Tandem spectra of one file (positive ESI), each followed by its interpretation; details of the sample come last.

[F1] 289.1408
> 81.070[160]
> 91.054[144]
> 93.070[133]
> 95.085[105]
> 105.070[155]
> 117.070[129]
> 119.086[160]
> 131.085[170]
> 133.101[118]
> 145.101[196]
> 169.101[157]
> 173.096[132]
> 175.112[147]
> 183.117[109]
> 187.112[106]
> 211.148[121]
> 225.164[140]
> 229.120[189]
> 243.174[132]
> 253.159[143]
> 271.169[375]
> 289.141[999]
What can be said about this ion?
Ion C15H22NaO4+, likely [M+Na]+ of C15H22O4; structure open. RT 253 s.
Fragment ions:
  289.141 C15H22NaO4+ precursor
  229.120 C13H18NaO2+ (C2H4O2 lost)
  187.112 C13H15O+
  183.117 C14H15+
  175.112 C12H15O+
  173.096 C12H13O+
  169.101 C13H13+
  145.101 C11H13+
  133.101 C10H13+
  131.085 C10H11+
  119.086 C9H11+
  117.070 C9H9+
  105.070 C8H9+
  95.085 C7H11+
  93.070 C7H9+
  91.054 C7H7+
  81.070 C6H9+

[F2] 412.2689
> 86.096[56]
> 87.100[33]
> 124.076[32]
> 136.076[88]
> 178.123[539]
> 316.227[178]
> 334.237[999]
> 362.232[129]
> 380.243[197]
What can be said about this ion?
Best ion formula, uncertain: C22H38NO6+. RT 307 s.
Fragment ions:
  380.243 C21H34NO5+ (CH4O lost)
  362.232 C21H32NO4+ (CH6O2 lost)
  334.237 C20H32NO3+ (C2H6O3 lost)
  316.227 C20H30NO2+ (C2H8O4 lost)
  178.123 C11H16NO+
  136.076 C8H10NO+
  86.096 C5H12N+

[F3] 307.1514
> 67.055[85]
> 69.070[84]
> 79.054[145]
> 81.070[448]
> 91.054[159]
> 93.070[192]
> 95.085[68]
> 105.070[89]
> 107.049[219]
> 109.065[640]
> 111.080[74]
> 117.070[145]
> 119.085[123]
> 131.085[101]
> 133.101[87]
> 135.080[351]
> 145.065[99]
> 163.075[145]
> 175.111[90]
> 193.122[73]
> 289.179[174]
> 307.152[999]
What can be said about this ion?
Ion C15H24NaO5+, likely [M+Na]+ of C15H24O5; structure open. RT 260 s.
Fragment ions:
  307.152 C15H24NaO5+ precursor
  193.122 C12H17O2+
  175.111 C12H15O+
  163.075 C10H11O2+
  145.065 C10H9O+
  135.080 C9H11O+
  133.101 C10H13+
  131.085 C10H11+
  119.085 C9H11+
  117.070 C9H9+
  111.080 C7H11O+
  109.065 C7H9O+
  107.049 C7H7O+
  105.070 C8H9+
  95.085 C7H11+
  93.070 C7H9+
  91.054 C7H7+
  81.070 C6H9+
  79.054 C6H7+
  69.070 C5H9+
  67.055 C5H7+

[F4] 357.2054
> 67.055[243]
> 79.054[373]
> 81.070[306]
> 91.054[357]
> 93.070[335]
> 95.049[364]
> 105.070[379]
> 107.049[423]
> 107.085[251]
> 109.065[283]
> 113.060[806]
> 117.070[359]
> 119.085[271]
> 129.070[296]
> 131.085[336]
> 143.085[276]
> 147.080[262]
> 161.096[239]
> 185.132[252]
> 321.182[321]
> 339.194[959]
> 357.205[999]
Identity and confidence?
Composition C22H29O4+; not identified further. RT 281 s.
Fragment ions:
  357.205 C22H29O4+ precursor
  185.132 C14H17+
  161.096 C11H13O+
  147.080 C10H11O+
  143.085 C11H11+
  131.085 C10H11+
  129.070 C10H9+
  119.085 C9H11+
  117.070 C9H9+
  113.060 C6H9O2+
  109.065 C7H9O+
  107.085 C8H11+
  107.049 C7H7O+
  105.070 C8H9+
  95.049 C6H7O+
  93.070 C7H9+
  91.054 C7H7+
  81.070 C6H9+
  79.054 C6H7+
  67.055 C5H7+

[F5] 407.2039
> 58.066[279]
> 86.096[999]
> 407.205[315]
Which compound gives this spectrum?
Ranked ion formulas (unconfirmed): C21H26F3N4O+ (score 0.70, explains 87%); C17H31N2O9+ (score 0.09, explains 81%). The first would be C21H25F3N4O as [M+H]+. Under C21H26F3N4O+: fragments: 86.096 C5H12N+, 58.066 C3H8N+. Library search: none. RT 233 s.

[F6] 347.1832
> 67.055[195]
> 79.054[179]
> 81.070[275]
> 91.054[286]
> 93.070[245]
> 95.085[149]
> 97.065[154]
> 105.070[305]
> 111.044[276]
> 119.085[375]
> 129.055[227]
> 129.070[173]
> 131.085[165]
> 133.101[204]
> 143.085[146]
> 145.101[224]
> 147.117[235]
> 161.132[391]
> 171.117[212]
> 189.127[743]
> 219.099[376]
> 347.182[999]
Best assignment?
Low-mass fragments fit 171.117 C13H15+, 161.132 C12H17+, 147.117 C11H15+, 145.101 C11H13+, 143.085 C11H11+, 133.101 C10H13+, 131.085 C10H11+, 129.070 C10H9+, 129.055 C6H9O3+, 119.085 C9H11+, 111.044 C6H7O2+, 105.070 C8H9+, 97.065 C6H9O+, 95.085 C7H11+, 93.070 C7H9+, 91.054 C7H7+, 81.070 C6H9+, 79.054 C6H7+, 67.055 C5H7+. Often a marker: 91.054 (benzyl or tropylium); isomers are possible. Ranked ion formulas (unconfirmed): C18H28NaO5+ (score 0.16, explains 100%). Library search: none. RT 303 s.

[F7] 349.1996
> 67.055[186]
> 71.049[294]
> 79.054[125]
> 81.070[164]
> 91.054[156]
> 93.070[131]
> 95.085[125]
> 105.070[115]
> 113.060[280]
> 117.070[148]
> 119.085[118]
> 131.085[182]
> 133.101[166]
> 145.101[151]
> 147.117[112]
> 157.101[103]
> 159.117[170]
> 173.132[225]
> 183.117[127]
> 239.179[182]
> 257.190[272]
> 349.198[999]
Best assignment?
Low-mass fragments fit 173.132 C13H17+, 159.117 C12H15+, 157.101 C12H13+, 147.117 C11H15+, 145.101 C11H13+, 133.101 C10H13+, 131.085 C10H11+, 119.085 C9H11+, 117.070 C9H9+, 113.060 C6H9O2+, 105.070 C8H9+, 95.085 C7H11+, 93.070 C7H9+, 91.054 C7H7+, 81.070 C6H9+, 79.054 C6H7+, 71.049 C4H7O+, 67.055 C5H7+. Often a marker: 91.054 (benzyl or tropylium); isomers are possible. No confident formula. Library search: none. RT 285 s.

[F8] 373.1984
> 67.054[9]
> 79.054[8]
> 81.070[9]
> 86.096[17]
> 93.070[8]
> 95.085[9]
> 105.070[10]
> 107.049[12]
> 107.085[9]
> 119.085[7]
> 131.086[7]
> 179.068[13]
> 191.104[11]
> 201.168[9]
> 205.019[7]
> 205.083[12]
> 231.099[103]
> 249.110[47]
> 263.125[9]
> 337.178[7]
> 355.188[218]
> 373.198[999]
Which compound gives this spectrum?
Ion C20H30NaO5+, likely [M+Na]+ of C20H30O5; structure open. RT 276 s.
Fragment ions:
  373.198 C20H30NaO5+ precursor
  355.188 C20H28NaO4+ (H2O lost)
  263.125 C13H20NaO4+
  249.110 C12H18NaO4+
  231.099 C12H16NaO3+
  205.083 C10H14NaO3+
  191.104 C10H16NaO2+
  179.068 C8H12NaO3+
  107.085 C8H11+
  107.049 C7H7O+
  105.070 C8H9+
  95.085 C7H11+
  81.070 C6H9+
  67.054 C5H7+

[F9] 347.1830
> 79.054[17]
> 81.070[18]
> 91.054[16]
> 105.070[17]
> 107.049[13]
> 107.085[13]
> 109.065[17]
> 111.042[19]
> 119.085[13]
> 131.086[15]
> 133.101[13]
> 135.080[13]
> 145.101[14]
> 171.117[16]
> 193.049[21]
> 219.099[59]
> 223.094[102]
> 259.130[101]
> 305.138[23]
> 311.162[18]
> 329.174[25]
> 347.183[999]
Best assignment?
Ion C18H28NaO5+, likely [M+Na]+ of C18H28O5; structure open. RT 262 s.
Fragment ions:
  347.183 C18H28NaO5+ precursor
  259.130 C14H20NaO3+ (C4H8O2 lost)
  223.094 C10H16NaO4+
  219.099 C11H16NaO3+
  193.049 C10H9O4+
  171.117 C13H15+
  145.101 C11H13+
  135.080 C9H11O+
  133.101 C10H13+
  131.086 C10H11+
  119.085 C9H11+
  111.042 C4H8NaO2+
  109.065 C7H9O+
  107.085 C8H11+
  107.049 C7H7O+
  105.070 C8H9+
  91.054 C7H7+
  81.070 C6H9+
  79.054 C6H7+

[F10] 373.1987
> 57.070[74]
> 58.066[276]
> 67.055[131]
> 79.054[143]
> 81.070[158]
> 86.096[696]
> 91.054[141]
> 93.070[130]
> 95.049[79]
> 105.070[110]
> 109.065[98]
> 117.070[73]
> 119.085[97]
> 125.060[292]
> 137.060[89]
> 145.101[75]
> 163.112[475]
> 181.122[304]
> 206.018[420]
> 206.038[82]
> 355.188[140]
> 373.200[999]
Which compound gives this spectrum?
Neutral losses: H2O to 355.188. Low-mass fragments fit 163.112 C11H15O+, 145.101 C11H13+, 125.060 C7H9O2+, 119.085 C9H11+, 117.070 C9H9+, 109.065 C7H9O+, 105.070 C8H9+, 95.049 C6H7O+, 93.070 C7H9+, 91.054 C7H7+, 86.096 C5H12N+, 81.070 C6H9+, 79.054 C6H7+, 67.055 C5H7+, 58.066 C3H8N+, 57.070 C4H9+. Often a marker: 91.054 (benzyl or tropylium), 86.096 (leucine or isoleucine immonium); isomers are possible. No confident formula. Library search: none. RT 253 s.

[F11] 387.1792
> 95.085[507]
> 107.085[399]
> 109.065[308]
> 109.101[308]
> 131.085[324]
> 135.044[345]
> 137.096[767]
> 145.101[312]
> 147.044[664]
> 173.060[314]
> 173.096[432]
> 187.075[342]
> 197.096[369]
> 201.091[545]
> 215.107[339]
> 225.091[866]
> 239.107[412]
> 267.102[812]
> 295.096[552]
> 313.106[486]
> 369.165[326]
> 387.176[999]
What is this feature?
Ranked ion formulas (unconfirmed): C22H27O6+ (score 0.77, explains 90%). Under C22H27O6+: assigned ions: 313.106 C18H17O5+, 267.102 C17H15O3+, 239.107 C16H15O2+, 225.091 C15H13O2+, 215.107 C14H15O2+, 201.091 C13H13O2+, 197.096 C14H13O+, 187.075 C12H11O2+, 173.096 C12H13O+, 173.060 C11H9O2+, 147.044 C9H7O2+, 145.101 C11H13+, 137.096 C9H13O+, 135.044 C8H7O2+, 131.085 C10H11+, 109.101 C8H13+, 109.065 C7H9O+, 107.085 C8H11+, 95.085 C7H11+. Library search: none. RT 288 s.

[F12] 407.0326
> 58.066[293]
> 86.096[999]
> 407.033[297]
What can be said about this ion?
Ion C15H25Br2N2O+, likely [M+H]+ of C15H24Br2N2O; structure open. Likely class: Benzene and substituted derivatives. RT 251 s.
Fragment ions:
  407.033 C15H25Br2N2O+ precursor
  86.096 C5H12N+
  58.066 C3H8N+
Candidates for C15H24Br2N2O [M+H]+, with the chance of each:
  Aplysamine-1, CN(C)CCCOc1c(Br)cc(CCN(C)C)cc1Br: 46%
  CNCCCc1cc(Br)c(OCCCN(C)C)c(Br)c1 (in silico): 3%
  something else: 51%

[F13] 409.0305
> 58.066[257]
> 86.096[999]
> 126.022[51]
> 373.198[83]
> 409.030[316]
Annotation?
Low-mass fragments fit 86.096 C5H12N+, 58.066 C3H8N+. Often a marker: 86.096 (leucine or isoleucine immonium); isomers are possible. Ranked ion formulas (unconfirmed): C11H13N4O11S+ (score 0.12, explains 76%); C18H19BrClN2O2+ (score 0.08, explains 76%). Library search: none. RT 294 s.

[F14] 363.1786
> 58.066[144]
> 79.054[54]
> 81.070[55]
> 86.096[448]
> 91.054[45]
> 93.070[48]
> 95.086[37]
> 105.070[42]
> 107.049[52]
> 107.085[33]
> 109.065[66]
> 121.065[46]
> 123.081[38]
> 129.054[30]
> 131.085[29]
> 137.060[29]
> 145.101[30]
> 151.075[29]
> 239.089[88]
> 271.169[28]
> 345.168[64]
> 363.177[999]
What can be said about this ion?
Neutral losses: H2O to 345.168. Low-mass fragments fit 145.101 C11H13+, 131.085 C10H11+, 129.054 C6H9O3+, 123.081 C8H11O+, 121.065 C8H9O+, 109.065 C7H9O+, 107.085 C8H11+, 107.049 C7H7O+, 105.070 C8H9+, 95.086 C7H11+, 93.070 C7H9+, 91.054 C7H7+, 86.096 C5H12N+, 81.070 C6H9+, 79.054 C6H7+, 58.066 C3H8N+. Often a marker: 86.096 (leucine or isoleucine immonium); isomers are possible. No confident formula. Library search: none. RT 233 s.

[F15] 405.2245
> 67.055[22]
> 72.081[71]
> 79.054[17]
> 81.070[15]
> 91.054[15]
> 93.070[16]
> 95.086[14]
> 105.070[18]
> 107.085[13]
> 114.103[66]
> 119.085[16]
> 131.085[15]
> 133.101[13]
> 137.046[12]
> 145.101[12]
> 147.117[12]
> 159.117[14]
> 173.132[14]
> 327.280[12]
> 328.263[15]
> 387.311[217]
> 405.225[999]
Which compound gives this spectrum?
Low-mass fragments fit 173.132 C13H17+, 159.117 C12H15+, 147.117 C11H15+, 145.101 C11H13+, 137.046 C5H5N4O+, 133.101 C10H13+, 131.085 C10H11+, 119.085 C9H11+, 114.103 C5H12N3+, 107.085 C8H11+, 105.070 C8H9+, 95.086 C7H11+, 93.070 C7H9+, 91.054 C7H7+, 81.070 C6H9+, 79.054 C6H7+, 72.081 C4H10N+, 67.055 C5H7+. No confident formula. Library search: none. RT 282 s.

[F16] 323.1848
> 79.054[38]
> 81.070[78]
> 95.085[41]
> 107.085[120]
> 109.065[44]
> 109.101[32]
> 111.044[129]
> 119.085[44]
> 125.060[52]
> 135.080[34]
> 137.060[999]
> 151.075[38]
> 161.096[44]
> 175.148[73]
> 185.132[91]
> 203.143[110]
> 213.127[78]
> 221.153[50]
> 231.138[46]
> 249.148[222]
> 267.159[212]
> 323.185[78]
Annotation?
Ion C18H27O5+, likely [M+H]+ of C18H26O5; structure open. RT 285 s.
Fragment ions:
  323.185 C18H27O5+ precursor
  267.159 C15H23O4+ (C3H4O lost)
  249.148 C15H21O3+ (C3H6O2 lost)
  231.138 C15H19O2+ (C3H8O3 lost)
  221.153 C14H21O2+
  213.127 C15H17O+
  203.143 C14H19O+
  185.132 C14H17+
  175.148 C13H19+
  161.096 C11H13O+
  137.060 C8H9O2+
  125.060 C7H9O2+
  119.085 C9H11+
  111.044 C6H7O2+
  109.065 C7H9O+
  107.085 C8H11+
  95.085 C7H11+
  81.070 C6H9+

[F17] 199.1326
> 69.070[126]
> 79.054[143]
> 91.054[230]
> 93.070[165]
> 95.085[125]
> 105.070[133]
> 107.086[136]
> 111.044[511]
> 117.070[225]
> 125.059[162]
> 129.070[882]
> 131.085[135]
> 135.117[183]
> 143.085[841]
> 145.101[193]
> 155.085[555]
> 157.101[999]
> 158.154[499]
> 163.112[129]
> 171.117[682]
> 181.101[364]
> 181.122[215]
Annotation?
Composition C11H19O3+; not identified further. A better scan would help confirm this. RT 278 s.

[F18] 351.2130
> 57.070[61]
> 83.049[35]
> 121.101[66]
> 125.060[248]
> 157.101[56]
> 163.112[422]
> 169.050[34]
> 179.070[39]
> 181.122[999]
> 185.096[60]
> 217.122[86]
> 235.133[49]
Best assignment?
Low-mass fragments fit 157.101 C12H13+, 125.060 C7H9O2+, 121.101 C9H13+, 57.070 C4H9+. Ranked ion formulas (unconfirmed): C15H31N2O7+ (score 0.26, explains 95%). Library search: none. RT 247 s.

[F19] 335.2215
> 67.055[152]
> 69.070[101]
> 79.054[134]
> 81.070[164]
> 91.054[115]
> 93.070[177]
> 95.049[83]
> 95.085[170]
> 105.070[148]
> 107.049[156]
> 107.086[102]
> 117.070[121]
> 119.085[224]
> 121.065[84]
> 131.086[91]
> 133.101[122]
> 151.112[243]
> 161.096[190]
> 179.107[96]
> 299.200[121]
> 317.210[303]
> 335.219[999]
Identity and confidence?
Neutral losses: H2O to 317.210, 2 H2O to 299.200. Low-mass fragments fit 151.112 C10H15O+, 133.101 C10H13+, 131.086 C10H11+, 121.065 C8H9O+, 119.085 C9H11+, 117.070 C9H9+, 107.086 C8H11+, 107.049 C7H7O+, 105.070 C8H9+, 95.085 C7H11+, 95.049 C6H7O+, 93.070 C7H9+, 91.054 C7H7+, 81.070 C6H9+, 79.054 C6H7+, 69.070 C5H9+, 67.055 C5H7+. Often a marker: 91.054 (benzyl or tropylium); isomers are possible. No confident formula. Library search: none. RT 306 s.

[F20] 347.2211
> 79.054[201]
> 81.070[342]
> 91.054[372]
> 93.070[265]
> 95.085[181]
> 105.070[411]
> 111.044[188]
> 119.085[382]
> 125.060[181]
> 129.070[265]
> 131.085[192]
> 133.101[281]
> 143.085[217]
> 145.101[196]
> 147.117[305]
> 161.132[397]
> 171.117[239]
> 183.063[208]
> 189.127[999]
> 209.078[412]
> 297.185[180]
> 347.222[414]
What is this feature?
Ion C21H31O4+, likely [M+H]+ of C21H30O4; structure open. RT 277 s.
Fragment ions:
  347.222 C21H31O4+ precursor
  297.185 C20H25O2+ (CH6O2 lost)
  189.127 C13H17O+
  171.117 C13H15+
  161.132 C12H17+
  147.117 C11H15+
  145.101 C11H13+
  143.085 C11H11+
  133.101 C10H13+
  131.085 C10H11+
  129.070 C10H9+
  125.060 C7H9O2+
  119.085 C9H11+
  111.044 C6H7O2+
  105.070 C8H9+
  95.085 C7H11+
  93.070 C7H9+
  91.054 C7H7+
  81.070 C6H9+
  79.054 C6H7+

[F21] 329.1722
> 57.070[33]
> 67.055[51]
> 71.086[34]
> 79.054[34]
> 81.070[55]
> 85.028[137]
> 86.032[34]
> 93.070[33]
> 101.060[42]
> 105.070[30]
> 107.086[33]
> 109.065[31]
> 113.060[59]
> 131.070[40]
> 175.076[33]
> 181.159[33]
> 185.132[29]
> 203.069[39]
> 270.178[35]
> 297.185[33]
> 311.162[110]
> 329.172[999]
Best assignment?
Best ion formula, uncertain: C18H26NaO4+. RT 288 s.
Fragment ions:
  329.172 C18H26NaO4+ precursor
  311.162 C18H24NaO3+ (H2O lost)
  203.069 C10H12NaO3+
  185.132 C14H17+
  181.159 C12H21O+
  175.076 C11H11O2+
  131.070 C6H11O3+
  113.060 C6H9O2+
  109.065 C7H9O+
  107.086 C8H11+
  105.070 C8H9+
  101.060 C5H9O2+
  93.070 C7H9+
  85.028 C4H5O2+
  81.070 C6H9+
  79.054 C6H7+
  71.086 C5H11+
  67.055 C5H7+
  57.070 C4H9+

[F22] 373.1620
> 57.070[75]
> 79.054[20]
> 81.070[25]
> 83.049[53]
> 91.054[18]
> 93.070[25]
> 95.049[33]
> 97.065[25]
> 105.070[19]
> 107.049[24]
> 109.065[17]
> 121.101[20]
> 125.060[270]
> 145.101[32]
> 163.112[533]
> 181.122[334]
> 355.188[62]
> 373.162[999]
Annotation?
Best ion formula, uncertain: C19H26NaO6+. This ion alone may not settle the call. RT 241 s.
Fragment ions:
  373.162 C19H26NaO6+ precursor
  181.122 C11H17O2+
  163.112 C11H15O+
  145.101 C11H13+
  125.060 C7H9O2+
  107.049 C7H7O+
  97.065 C6H9O+
  95.049 C6H7O+
  93.070 C7H9+
  83.049 C5H7O+
  81.070 C6H9+
  57.070 C4H9+

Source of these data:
Source given for the study: environmental samples
Acquired on: Q Exactive
Method: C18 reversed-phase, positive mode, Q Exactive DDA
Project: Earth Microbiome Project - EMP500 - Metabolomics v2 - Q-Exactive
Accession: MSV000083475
